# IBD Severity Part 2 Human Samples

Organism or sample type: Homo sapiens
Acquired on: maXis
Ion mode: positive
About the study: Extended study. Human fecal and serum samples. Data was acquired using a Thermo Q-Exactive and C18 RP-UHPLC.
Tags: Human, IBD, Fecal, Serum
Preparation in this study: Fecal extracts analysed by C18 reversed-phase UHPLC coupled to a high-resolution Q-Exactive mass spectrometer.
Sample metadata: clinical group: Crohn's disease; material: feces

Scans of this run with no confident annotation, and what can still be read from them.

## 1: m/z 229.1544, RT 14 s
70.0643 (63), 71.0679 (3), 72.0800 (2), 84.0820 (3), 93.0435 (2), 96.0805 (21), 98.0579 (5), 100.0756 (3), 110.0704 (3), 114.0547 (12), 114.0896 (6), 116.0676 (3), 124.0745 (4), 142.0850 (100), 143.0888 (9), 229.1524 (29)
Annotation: [M]+ of C11H21N2O3; best candidate, uncertain: Tmap, CC(C(=O)N1CCCC1C(=O)[O-])[N+](C)(C)C. Confidence 0.65.
Peaks: 229.1524 precursor; 142.0850 C7H12NO2+ loss of C4H9NO; 114.0896 C6H12NO+; 114.0547 C5H8NO2+; 96.0805 C6H10N+; 70.0643 C4H8N+
Possible structures (probability): Tmap, CC(C(=O)N1CCCC1C(=O)[O-])[N+](C)(C)C as [M]+ (0.65); C[N+](C)(C)CCC(=O)N1CCCC1C(=O)O as [M]+ (in silico) (0.03); something else (0.32)

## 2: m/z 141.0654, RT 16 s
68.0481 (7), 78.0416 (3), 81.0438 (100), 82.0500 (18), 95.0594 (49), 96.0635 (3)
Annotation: Neutral losses: CH2O2 to 95.0594, C2H4O2 to 81.0438. By mass alone: 95.0594 C5H7N2+, 81.0438 C4H5N2+.

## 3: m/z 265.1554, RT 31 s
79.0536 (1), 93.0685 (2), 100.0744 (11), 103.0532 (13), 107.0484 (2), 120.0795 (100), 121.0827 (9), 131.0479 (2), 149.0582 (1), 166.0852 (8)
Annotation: Likely Phenylalanylvaline, CC(C)C(NC(=O)C(N)Cc1ccccc1)C(=O)O or a close isomer (C14H20N2O3, [M+H]+). Likely class: Carboxylic acids and derivatives. Confidence 0.76.
Peaks: 166.0852 C9H12NO2+ loss of C5H9NO; 120.0795 C8H10N+; 103.0532 C8H7+; 100.0744 C5H10NO+
Possible structures for C14H20N2O3 [M+H]+ (probability): Phenylalanylvaline, CC(C)C(NC(=O)C(N)Cc1ccccc1)C(=O)O (0.76); something else (0.24)

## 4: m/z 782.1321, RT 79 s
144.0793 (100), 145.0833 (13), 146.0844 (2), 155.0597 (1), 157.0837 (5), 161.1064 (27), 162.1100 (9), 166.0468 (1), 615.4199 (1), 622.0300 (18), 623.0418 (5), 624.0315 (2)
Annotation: By mass alone: 161.1064 C10H13N2+, 144.0793 C10H10N+.

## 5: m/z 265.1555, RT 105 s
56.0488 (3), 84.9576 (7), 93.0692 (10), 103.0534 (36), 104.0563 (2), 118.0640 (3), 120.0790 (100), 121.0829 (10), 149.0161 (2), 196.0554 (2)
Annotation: Likely Phenylalanylvaline, CC(C)C(NC(=O)C(N)Cc1ccccc1)C(=O)O or a close isomer (C14H20N2O3, [M+H]+). Likely class: Carboxylic acids and derivatives. Confidence 0.76.
Peaks: 120.0790 C8H10N+; 103.0534 C8H7+; 93.0692 C7H9+
Possible structures for C14H20N2O3 [M+H]+ (probability): Phenylalanylvaline, CC(C)C(NC(=O)C(N)Cc1ccccc1)C(=O)O (0.76); something else (0.24)

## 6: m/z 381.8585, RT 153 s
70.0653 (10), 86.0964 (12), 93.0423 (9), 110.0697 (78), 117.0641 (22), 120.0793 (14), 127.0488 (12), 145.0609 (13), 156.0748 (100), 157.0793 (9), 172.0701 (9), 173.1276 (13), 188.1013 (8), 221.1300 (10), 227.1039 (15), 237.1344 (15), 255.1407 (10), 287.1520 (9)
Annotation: By mass alone: 156.0748 C6H10N3O2+, 127.0488 C5H7N2O2+, 120.0793 C8H10N+, 117.0641 C4H9N2O2+, 110.0697 C5H8N3+, 86.0964 C5H12N+, 70.0653 C4H8N+.

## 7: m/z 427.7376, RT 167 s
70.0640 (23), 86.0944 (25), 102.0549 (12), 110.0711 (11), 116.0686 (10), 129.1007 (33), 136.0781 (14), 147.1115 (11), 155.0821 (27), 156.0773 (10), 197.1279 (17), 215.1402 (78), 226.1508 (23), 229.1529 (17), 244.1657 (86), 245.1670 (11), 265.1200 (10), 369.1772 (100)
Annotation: By mass alone: 147.1115 C6H15N2O2+, 102.0549 C4H8NO2+, 70.0640 C4H8N+.

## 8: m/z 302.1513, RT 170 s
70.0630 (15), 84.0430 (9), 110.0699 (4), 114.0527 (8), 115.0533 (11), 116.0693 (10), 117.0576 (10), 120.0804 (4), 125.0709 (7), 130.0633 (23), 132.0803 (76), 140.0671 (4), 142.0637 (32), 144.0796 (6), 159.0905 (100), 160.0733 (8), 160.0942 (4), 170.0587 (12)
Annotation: Likely trp-pro, NC(Cc1c[nH]c2ccccc12)C(=O)N1CCCC1C(=O)O or a close isomer (C16H19N3O3, [M+H]+). Likely class: Carboxylic acids and derivatives. Confidence 0.83.
Peaks: 170.0587 C11H8NO+; 159.0905 C10H11N2+; 144.0796 C10H10N+; 142.0637 C10H8N+; 132.0803 C9H10N+; 130.0633 C9H8N+; 125.0709 C6H9N2O+; 120.0804 C8H10N+; 116.0693 C5H10NO2+; 115.0533 C9H7+; 84.0430 C4H6NO+
Possible structures for C16H19N3O3 [M+H]+ (probability): trp-pro, NC(Cc1c[nH]c2ccccc12)C(=O)N1CCCC1C(=O)O (0.83); something else (0.17)

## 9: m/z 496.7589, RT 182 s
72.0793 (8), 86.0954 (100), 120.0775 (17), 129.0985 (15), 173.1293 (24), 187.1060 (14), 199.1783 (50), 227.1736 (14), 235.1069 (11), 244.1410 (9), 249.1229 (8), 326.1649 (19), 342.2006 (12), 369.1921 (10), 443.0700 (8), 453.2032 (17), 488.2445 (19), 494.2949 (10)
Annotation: By mass alone: 86.0954 C5H12N+, 72.0793 C4H10N+.

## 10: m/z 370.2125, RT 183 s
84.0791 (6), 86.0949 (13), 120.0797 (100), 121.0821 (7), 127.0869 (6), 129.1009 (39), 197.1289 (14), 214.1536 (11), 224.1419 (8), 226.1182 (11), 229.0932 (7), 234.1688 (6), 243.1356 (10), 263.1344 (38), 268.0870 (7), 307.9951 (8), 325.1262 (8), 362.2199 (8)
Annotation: Ion formula probably C16H28N5O5+. The call may need more than this one scan. Confidence 0.63.
Peaks: 263.1344 C9H19N4O5+; 243.1356 C14H17N3O+•; 214.1536 C10H20N3O2+; 129.1009 C6H13N2O+; 120.0797 C8H10N+; 86.0949 C5H12N+

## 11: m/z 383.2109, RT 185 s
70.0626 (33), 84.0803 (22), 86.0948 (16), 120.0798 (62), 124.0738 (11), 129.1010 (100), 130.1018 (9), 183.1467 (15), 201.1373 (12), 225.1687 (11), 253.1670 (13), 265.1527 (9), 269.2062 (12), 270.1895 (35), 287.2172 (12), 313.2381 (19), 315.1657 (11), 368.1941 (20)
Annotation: C21H27N4O3+; most likely C21H26N4O3 as [M+H]+. No structure assigned. A better scan would help confirm this. Confidence 0.70.
Peaks: 265.1527 C14H21N2O3+; 253.1670 C17H21N2+; 225.1687 C11H21N4O+; 201.1373 C13H17N2+; 183.1467 C10H19N2O+; 129.1010 C6H13N2O+; 120.0798 C8H10N+; 86.0948 C5H12N+; 84.0803 C5H10N+

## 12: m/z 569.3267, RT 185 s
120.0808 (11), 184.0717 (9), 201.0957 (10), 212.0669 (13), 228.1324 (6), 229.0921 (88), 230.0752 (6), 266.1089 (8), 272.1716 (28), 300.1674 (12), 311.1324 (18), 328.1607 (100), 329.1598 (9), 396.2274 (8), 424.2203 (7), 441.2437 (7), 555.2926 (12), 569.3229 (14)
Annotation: By mass alone: 120.0808 C8H10N+.

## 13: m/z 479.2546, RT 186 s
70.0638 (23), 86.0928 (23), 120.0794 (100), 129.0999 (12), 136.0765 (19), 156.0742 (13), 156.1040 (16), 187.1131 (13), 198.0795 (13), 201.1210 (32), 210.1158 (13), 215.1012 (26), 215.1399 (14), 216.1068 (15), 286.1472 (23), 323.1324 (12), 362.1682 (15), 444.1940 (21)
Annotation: By mass alone: 120.0794 C8H10N+, 70.0638 C4H8N+.

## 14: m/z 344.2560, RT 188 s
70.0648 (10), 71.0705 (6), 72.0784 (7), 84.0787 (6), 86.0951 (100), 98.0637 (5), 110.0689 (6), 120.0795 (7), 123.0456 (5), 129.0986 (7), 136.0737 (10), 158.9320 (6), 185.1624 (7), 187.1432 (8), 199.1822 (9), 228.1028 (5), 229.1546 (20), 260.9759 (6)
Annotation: C17H34N3O4+; most likely C17H33N3O4 as [M+H]+. No structure assigned. Confidence 0.94.
Peaks: 229.1546 C14H19N3+•; 187.1432 C9H19N2O2+; 185.1624 C10H21N2O+; 136.0737 C8H10NO+; 120.0795 C8H10N+; 86.0951 C5H12N+; 70.0648 C4H8N+
Possible structures for C17H33N3O4 [M+H]+ (probability): Leu-Leu-Val, CC(C)CC(N)C(=O)NC(CC(C)C)C(=O)NC(C(=O)O)C(C)C (0.08); Ile-Leu-Val, CCC(C)C(N)C(=O)NC(CC(C)C)C(=O)NC(C(=O)O)C(C)C (0.04); something else (0.88)

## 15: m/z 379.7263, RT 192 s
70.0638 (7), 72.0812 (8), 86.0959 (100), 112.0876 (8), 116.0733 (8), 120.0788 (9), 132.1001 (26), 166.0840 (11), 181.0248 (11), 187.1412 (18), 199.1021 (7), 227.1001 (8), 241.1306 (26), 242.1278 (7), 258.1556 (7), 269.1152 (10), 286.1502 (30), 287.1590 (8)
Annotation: By mass alone: 86.0959 C5H12N+, 72.0812 C4H10N+, 70.0638 C4H8N+.

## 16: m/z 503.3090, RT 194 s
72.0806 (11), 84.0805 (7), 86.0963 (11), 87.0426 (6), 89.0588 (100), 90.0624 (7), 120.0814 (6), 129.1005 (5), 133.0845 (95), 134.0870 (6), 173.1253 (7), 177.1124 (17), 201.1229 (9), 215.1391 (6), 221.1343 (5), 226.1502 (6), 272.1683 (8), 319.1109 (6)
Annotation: By mass alone: 89.0588 C4H9O2+, 87.0426 C4H7O2+, 86.0963 C5H12N+, 84.0805 C5H10N+, 72.0806 C4H10N+.

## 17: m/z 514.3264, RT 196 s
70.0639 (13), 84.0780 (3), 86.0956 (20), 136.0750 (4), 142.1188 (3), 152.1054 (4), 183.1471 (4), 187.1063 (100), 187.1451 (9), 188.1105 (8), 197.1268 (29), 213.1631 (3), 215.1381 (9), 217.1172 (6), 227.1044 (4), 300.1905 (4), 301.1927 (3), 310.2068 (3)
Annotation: Ion formula probably C24H44N5O7+. Confidence 0.67.
Peaks: 217.1172 C9H17N2O4+; 215.1381 C10H19N2O3+; 197.1268 C10H17N2O2+; 187.1063 C8H15N2O3+; 183.1471 C10H19N2O+; 86.0956 C5H12N+; 70.0639 C4H8N+

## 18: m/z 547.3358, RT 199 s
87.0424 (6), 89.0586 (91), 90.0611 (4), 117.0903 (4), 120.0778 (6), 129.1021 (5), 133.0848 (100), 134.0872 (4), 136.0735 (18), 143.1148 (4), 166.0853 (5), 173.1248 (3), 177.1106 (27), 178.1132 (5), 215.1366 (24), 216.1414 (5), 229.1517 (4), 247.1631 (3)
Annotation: Likely dodecaethylene glycol, OCCOCCOCCOCCOCCOCCOCCOCCOCCOCCOCCOCCO (C24H50O13, [M+H]+). Likely class: Organooxygen compounds. Confidence 0.88.
Peaks: 177.1106 C8H17O4+ (*CCOCCOCCOCCO); 133.0848 C6H13O3+ (*CCOCCOCCO); 89.0586 C4H9O2+ (*CCOCCO)
Possible structures for C24H50O13 [M+H]+ (probability): dodecaethylene glycol, OCCOCCOCCOCCOCCOCCOCCOCCOCCOCCOCCOCCO (0.88); something else (0.12)

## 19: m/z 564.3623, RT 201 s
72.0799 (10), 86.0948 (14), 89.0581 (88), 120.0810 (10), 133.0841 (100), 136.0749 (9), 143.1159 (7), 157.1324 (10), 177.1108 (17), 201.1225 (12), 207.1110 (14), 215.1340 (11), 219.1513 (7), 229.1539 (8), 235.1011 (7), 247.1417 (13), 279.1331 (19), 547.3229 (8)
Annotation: Likely dodecaethylene glycol, OCCOCCOCCOCCOCCOCCOCCOCCOCCOCCOCCOCCO (C24H50O13, [M+NH4]+). Likely class: Organooxygen compounds. Confidence 0.83.
Peaks: 177.1108 C8H17O4+ (*CCOCCOCCOCCO); 133.0841 C6H13O3+ (*CCOCCOCCO); 89.0581 C4H9O2+ (*CCOCCO)
Possible structures for C24H50O13 [M+NH4]+ (probability): dodecaethylene glycol, OCCOCCOCCOCCOCCOCCOCCOCCOCCOCCOCCOCCO (0.83); COC(COCCOCCOCCOCCOCCOCCOCCOCCOCCOCCO)OC (0.03); OCCOCCOCCOCCOCCOCCCCOCCOCCOCCOCCOCCOO (0.03); something else (0.11)

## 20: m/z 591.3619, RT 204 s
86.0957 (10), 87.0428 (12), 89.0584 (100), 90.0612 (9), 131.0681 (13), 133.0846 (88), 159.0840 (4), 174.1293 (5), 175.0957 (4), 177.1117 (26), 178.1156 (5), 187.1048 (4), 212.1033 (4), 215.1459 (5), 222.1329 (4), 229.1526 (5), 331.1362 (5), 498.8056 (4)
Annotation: By mass alone: 89.0584 C4H9O2+, 87.0428 C4H7O2+, 86.0957 C5H12N+.

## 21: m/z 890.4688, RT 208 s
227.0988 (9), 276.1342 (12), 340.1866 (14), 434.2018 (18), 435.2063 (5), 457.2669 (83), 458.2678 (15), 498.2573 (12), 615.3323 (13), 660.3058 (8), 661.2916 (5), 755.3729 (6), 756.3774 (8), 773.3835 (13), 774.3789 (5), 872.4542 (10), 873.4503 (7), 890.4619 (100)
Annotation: C41H64N9O13+; most likely C41H63N9O13 as [M+H]+. No structure assigned. Confidence 0.80.

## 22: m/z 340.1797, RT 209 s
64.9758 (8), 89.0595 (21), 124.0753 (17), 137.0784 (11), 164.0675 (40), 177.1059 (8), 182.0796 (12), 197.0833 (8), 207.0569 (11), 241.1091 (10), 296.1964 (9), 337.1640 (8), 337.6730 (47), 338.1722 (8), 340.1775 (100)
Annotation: By mass alone: 124.0753 C7H10NO+, 89.0595 C4H9O2+.

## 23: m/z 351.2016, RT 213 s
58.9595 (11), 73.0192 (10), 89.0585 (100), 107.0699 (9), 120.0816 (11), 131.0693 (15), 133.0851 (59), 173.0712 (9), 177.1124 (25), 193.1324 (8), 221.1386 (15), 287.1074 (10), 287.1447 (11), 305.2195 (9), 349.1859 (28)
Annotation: By mass alone: 107.0699 C4H11O3+, 89.0585 C4H9O2+.

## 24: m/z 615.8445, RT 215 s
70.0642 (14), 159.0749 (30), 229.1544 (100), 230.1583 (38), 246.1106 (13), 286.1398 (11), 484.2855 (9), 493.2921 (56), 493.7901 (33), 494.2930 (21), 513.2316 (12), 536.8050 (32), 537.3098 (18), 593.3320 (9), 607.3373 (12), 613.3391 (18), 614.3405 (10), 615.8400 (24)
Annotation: By mass alone: 159.0749 C6H11N2O3+, 70.0642 C4H8N+.

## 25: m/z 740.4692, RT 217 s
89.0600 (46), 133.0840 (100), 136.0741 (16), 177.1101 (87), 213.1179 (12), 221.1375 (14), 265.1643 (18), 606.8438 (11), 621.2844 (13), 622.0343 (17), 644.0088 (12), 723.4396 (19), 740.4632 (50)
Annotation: [M+NH4]+ of C32H66O17; best candidate, uncertain: HO-PEG16-OH, OCCOCCOCCOCCOCCOCCOCCOCCOCCOCCOCCOCCOCCOCCOCCOCCO. Likely class: Organooxygen compounds. Confidence 0.59.
Peaks: 740.4632 precursor; 265.1643 C12H25O6+; 221.1375 C10H21O5+; 177.1101 C8H17O4+; 133.0840 C6H13O3+; 89.0600 C4H9O2+
Possible structures for C32H66O17 [M+NH4]+ (probability): HO-PEG16-OH, OCCOCCOCCOCCOCCOCCOCCOCCOCCOCCOCCOCCOCCOCCOCCOCCO (0.59); something else (0.41)
